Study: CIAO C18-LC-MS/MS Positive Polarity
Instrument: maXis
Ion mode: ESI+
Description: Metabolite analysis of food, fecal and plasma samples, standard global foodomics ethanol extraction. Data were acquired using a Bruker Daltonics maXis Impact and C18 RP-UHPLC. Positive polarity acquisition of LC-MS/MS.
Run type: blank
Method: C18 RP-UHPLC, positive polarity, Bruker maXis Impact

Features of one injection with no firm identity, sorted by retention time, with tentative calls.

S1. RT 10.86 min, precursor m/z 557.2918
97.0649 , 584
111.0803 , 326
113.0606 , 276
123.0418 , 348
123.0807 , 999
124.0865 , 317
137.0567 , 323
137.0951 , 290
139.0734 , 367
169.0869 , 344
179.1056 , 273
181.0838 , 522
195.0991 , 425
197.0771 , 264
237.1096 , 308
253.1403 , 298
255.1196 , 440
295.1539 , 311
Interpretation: Tentative formulas, best first: C26H46NaO11+ 0.12. Fragments with one fitting formula: 113.0606 C6H9O2+.

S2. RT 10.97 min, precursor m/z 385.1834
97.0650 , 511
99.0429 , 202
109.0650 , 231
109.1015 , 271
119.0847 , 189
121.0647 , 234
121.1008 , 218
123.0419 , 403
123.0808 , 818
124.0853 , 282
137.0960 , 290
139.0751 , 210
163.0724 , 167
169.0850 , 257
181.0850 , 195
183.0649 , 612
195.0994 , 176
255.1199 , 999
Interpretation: Tentative formulas, best first: C17H30NaO8+ 0.16. Fragments with one fitting formula: 121.1008 C9H13+, 109.1015 C8H13+.

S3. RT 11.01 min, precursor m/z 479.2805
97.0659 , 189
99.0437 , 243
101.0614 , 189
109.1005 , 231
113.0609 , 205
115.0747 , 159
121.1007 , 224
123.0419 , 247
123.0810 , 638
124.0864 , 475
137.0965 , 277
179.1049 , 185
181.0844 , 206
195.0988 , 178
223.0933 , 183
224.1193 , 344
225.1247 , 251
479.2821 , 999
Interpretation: Fragments with one fitting formula: 121.1007 C9H13+, 97.0659 C6H9O+.

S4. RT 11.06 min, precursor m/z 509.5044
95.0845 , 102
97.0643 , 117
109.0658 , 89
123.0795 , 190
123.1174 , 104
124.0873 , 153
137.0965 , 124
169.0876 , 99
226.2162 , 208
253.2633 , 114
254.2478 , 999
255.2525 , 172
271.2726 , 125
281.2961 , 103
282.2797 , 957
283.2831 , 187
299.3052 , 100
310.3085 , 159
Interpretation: Tentative formulas, best first: C32H65N2O2+ 0.40. Fragments with one fitting formula: 123.1174 C9H15+, 109.0658 C7H9O+.

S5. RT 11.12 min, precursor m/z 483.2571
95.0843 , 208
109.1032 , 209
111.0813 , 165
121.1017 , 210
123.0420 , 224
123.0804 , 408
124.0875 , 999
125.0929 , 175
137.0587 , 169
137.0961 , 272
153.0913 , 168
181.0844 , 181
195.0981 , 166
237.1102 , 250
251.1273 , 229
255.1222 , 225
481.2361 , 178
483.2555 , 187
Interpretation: Tentative formulas, best first: C23H40NaO9+ 0.12. Fragments with one fitting formula: 121.1017 C9H13+, 111.0813 C7H11O+.

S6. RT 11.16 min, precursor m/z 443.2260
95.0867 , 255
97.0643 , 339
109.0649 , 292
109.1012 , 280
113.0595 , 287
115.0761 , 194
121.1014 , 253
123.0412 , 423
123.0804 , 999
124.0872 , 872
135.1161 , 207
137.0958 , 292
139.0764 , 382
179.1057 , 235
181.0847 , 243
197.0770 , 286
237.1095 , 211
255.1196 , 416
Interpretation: Tentative composition C20H36NaO9+. This scan alone may not settle the call. (p = 0.66).
Fragment ions: 97.0643 C6H9O+; 109.0649 C7H9O+; 109.1012 C8H13+; 113.0595 C6H9O2+; 115.0761 C6H11O2+; 121.1014 C9H13+; 135.1161 C10H15+; 139.0764 C8H11O2+; 179.1057 C11H15O2+

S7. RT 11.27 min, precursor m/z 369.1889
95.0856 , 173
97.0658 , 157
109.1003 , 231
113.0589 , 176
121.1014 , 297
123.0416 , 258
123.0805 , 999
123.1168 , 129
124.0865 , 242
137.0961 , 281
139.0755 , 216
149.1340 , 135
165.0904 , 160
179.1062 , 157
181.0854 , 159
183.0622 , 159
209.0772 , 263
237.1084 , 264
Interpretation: Tentative composition C17H30NaO7+. Another ion of the same compound would help confirm this. (p = 0.65).
Fragment ions: 95.0856 C7H11+; 97.0658 C6H9O+; 109.1003 C8H13+; 113.0589 C6H9O2+; 121.1014 C9H13+; 123.1168 C9H15+; 139.0755 C8H11O2+; 165.0904 C10H13O2+; 179.1062 C11H15O2+ (C6H15NaO5 lost)

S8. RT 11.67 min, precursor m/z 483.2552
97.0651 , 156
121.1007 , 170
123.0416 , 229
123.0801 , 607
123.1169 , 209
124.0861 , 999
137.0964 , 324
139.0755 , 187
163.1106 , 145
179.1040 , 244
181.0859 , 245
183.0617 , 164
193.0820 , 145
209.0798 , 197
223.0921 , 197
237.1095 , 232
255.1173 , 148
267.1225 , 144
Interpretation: Fragments with one fitting formula: 123.1169 C9H15+, 121.1007 C9H13+.

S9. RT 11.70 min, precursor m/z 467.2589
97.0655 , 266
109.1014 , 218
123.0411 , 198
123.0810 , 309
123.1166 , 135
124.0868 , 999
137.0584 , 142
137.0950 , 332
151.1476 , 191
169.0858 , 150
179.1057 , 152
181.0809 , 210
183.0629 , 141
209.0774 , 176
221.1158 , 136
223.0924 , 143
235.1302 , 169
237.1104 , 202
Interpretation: Fragments with one fitting formula: 151.1476 C11H19+, 123.1166 C9H15+, 109.1014 C8H13+, 97.0655 C6H9O+.

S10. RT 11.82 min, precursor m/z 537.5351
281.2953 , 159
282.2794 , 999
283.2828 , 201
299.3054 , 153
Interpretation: [M+H]+ of C34H68N2O2; a weak lead is N-[2-(hexadecanoylamino)ethyl]hexadecanamide, CCCCCCCCCCCCCCCC(=O)NCCNC(=O)CCCCCCCCCCCCCCC or something close to it. Likely class: Fatty Acyls. (p = 0.68).
Fragment ions: 281.2953 C18H37N2+; 282.2794 C18H36NO+; 299.3054 C18H39N2O+
Candidates for C34H68N2O2 [M+H]+, with the chance of each: N-[2-(hexadecanoylamino)ethyl]hexadecanamide, CCCCCCCCCCCCCCCC(=O)NCCNC(=O)CCCCCCCCCCCCCCC 0.68; not listed 0.32

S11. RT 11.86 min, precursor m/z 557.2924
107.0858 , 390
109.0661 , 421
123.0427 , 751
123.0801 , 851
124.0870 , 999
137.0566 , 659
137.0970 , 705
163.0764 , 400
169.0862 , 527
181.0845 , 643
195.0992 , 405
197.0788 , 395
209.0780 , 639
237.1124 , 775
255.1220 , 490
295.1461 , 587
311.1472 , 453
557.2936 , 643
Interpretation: Fragments with one fitting formula: 107.0858 C8H11+.

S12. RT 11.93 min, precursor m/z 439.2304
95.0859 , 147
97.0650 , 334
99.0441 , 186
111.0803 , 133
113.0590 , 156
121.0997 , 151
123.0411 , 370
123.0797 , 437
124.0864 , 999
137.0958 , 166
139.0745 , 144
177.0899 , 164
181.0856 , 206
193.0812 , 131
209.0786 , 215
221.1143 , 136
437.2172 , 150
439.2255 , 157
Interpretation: Tentative formulas, best first: C21H36NaO8+ 0.10. Fragments with one fitting formula: 124.0864 C6H10N3+, 95.0859 C7H11+.

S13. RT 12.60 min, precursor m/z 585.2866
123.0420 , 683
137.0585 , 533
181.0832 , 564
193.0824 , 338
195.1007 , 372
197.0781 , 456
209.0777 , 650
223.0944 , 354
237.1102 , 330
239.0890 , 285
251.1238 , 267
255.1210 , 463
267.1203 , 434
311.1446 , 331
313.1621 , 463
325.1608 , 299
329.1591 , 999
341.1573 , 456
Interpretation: Tentative formulas, best first: C27H46NaO12+ 0.12.

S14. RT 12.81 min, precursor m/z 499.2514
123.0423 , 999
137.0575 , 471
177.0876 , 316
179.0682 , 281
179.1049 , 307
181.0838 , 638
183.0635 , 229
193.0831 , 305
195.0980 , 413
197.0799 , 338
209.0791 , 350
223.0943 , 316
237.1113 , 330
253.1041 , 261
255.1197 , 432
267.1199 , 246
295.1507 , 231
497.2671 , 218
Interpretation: Tentative formulas, best first: C23H40NaO10+ 0.15.

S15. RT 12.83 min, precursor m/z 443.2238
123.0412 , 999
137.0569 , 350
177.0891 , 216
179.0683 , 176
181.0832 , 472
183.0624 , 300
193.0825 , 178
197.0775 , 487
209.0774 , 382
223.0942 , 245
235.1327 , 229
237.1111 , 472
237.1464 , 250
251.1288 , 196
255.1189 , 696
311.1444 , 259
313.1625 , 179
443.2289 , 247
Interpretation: Tentative composition C20H36NaO9+. Another ion of the same compound would help confirm this. (p = 0.71).
Fragment ions: 237.1464 C12H22NaO3+; 311.1444 C14H24NaO6+ (C6H12O3 lost); 443.2289 precursor
